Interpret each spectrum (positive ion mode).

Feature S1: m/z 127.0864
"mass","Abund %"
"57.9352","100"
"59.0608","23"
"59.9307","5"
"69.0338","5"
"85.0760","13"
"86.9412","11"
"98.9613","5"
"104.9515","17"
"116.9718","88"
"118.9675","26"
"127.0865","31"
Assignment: C6H11N2O+; most likely C6H10N2O as [M+H]+. No structure assigned. Much of the strong signal is not assigned to this ion. Retention time: 776 s.

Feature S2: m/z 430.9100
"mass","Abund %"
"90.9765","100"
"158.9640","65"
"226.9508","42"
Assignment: Reads as inorganic or metal-containing ion. (p = 0.80). Retention time: 780 s.

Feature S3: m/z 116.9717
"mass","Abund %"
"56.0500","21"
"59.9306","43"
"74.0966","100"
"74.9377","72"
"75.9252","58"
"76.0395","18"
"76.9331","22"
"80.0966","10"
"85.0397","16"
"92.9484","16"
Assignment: Reads as inorganic or metal-containing ion. (p = 0.80). Retention time: 789 s.

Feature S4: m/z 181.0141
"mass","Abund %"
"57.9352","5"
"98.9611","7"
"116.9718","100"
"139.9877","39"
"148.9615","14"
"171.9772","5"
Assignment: Reads as inorganic or metal-containing ion. (p = 0.80). Retention time: 771 s.

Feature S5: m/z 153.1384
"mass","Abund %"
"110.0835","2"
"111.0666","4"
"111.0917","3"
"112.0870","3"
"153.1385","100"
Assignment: The ion is C9H17N2+. Retention time: 773 s.

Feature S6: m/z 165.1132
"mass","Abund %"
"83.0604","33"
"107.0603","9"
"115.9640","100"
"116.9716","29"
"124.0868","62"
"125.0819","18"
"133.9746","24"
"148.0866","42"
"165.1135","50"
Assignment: Best ion formula, uncertain: C8H13N4+. (p = 0.88). Retention time: 792 s.
Annotated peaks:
- 83.0604 = C4H7N2+ (loss of C4H6N2)
- 107.0603 = C6H7N2+ (loss of C2H6N2)
- 124.0868 = C6H10N3+ (loss of C2H3N)
- 125.0819 = C5H9N4+ (loss of C3H4)
- 148.0866 = C8H10N3+ (loss of NH3)
- 165.1135 = C8H13N4+ precursor

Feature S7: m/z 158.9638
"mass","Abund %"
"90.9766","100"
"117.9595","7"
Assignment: Reads as inorganic or metal-containing ion. (p = 0.80). Retention time: 796 s.

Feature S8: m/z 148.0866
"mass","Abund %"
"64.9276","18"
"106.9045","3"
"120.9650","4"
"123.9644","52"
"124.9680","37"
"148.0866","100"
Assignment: Reads as inorganic or metal-containing ion. This scan alone may not settle the call. (p = 0.56). Retention time: 800 s.

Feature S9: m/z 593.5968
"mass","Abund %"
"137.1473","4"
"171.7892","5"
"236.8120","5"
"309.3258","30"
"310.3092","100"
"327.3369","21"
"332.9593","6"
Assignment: Tentatively CCCCCCCCCCCCCCCCCC(=O)NCCNC(=O)CCCCCCCCCCCCCCCCC or a related isomer (C38H76N2O2, [M+H]+). (p = 0.52). Retention time: 781 s.
Annotated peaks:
- 309.3258 = C20H41N2+
- 310.3092 = C20H40NO+
- 327.3369 = C20H43N2O+
Structure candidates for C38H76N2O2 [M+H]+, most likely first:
- CCCCCCCCCCCCCCCCCC(=O)NCCNC(=O)CCCCCCCCCCCCCCCCC (0.43)
- other (0.57)

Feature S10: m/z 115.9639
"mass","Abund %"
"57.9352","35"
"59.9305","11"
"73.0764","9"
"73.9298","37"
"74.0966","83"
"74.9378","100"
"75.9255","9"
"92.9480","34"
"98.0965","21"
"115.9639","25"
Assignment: Reads as inorganic or metal-containing ion. (p = 0.80). Retention time: 790 s.

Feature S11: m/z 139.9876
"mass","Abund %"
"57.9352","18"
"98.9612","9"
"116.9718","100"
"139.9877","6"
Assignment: Reads as inorganic or metal-containing ion. (p = 0.80). Retention time: 791 s.

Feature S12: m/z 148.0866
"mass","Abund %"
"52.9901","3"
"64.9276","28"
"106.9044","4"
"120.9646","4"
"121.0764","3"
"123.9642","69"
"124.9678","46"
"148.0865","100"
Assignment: Best ion formula, uncertain: C8H10N3+. Much of the strong signal is not assigned to this ion. Retention time: 765 s.

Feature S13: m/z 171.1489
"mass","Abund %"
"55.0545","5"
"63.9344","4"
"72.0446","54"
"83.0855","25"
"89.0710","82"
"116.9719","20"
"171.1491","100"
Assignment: C9H19N2O+; most likely C9H18N2O as [M+H]+. No structure assigned. (p = 0.89). Retention time: 788 s.
Annotated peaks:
- 55.0545 = C4H7+
- 72.0446 = C3H6NO+ (loss of C6H13N)
- 83.0855 = C6H11+ (loss of C3H8N2O)
- 89.0710 = C3H9N2O+ (loss of C6H10)
- 171.1491 = C9H19N2O+ precursor
Structure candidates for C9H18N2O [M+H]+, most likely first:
- 3-Cyclohexyl-1,1-dimethylurea, CN(C)C(=O)NC1CCCCC1 (0.15)
- other (0.85)

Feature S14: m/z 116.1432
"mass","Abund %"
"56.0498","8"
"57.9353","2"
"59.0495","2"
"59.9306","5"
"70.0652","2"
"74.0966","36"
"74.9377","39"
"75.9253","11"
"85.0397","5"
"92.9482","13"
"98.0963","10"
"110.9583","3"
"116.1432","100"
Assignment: C7H18N+; most likely C7H17N as [M+H]+. No structure assigned. Retention time: 776 s.

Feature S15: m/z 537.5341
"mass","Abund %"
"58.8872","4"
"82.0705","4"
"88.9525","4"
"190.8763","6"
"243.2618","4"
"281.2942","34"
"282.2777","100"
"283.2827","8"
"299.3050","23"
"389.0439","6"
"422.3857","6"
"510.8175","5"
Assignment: Tentatively N-[2-(hexadecanoylamino)ethyl]hexadecanamide, CCCCCCCCCCCCCCCC(=O)NCCNC(=O)CCCCCCCCCCCCCCC or a related isomer (C34H68N2O2, [M+H]+). (p = 0.50). Retention time: 796 s.
Annotated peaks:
- 281.2942 = C18H37N2+
- 282.2777 = C18H36NO+
- 299.3050 = C18H39N2O+
Structure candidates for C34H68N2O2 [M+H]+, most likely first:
- N-[2-(hexadecanoylamino)ethyl]hexadecanamide, CCCCCCCCCCCCCCCC(=O)NCCNC(=O)CCCCCCCCCCCCCCC (0.41)
- other (0.59)

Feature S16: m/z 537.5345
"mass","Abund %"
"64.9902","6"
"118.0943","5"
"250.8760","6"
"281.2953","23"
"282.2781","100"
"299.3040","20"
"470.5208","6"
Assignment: Tentatively N-[2-(hexadecanoylamino)ethyl]hexadecanamide, CCCCCCCCCCCCCCCC(=O)NCCNC(=O)CCCCCCCCCCCCCCC or a related isomer (C34H68N2O2, [M+H]+). (p = 0.51). Retention time: 765 s.
Annotated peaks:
- 281.2953 = C18H37N2+
- 282.2781 = C18H36NO+
- 299.3040 = C18H39N2O+
Structure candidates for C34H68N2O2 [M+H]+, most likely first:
- N-[2-(hexadecanoylamino)ethyl]hexadecanamide, CCCCCCCCCCCCCCCC(=O)NCCNC(=O)CCCCCCCCCCCCCCC (0.46)
- 2-hexyl-N-[2-(2-hexyldecanoylamino)ethyl]decanamide, CCCCCCCCC(CCCCCC)C(=O)NCCNC(=O)C(CCCCCC)CCCCCCCC (0.04)
- other (0.50)

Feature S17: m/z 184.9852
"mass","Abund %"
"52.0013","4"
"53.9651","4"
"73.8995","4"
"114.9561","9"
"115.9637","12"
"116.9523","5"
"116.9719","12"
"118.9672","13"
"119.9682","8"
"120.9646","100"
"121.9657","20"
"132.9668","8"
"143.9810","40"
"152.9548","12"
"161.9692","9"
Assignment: Reads as inorganic or metal-containing ion. (p = 0.80). Retention time: 778 s.

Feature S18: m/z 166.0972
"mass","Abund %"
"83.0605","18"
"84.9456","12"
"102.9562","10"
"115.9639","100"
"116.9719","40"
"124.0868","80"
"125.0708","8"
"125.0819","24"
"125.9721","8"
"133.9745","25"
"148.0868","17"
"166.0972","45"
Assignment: The ion is C8H12N3O+. This scan alone may not settle the call. Much of the strong signal is not assigned to this ion. Retention time: 778 s.

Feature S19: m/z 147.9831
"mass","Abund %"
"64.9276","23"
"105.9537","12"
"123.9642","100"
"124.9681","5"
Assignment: Reads as inorganic or metal-containing ion. (p = 0.80). Retention time: 791 s.

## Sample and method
Instrument: Q Exactive
Study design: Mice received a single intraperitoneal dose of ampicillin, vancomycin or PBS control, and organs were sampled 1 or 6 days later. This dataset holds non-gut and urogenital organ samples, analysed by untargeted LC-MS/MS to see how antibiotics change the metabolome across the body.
Run type: blank
Project: ABX 3D Mouse Plates 22-28
Accession: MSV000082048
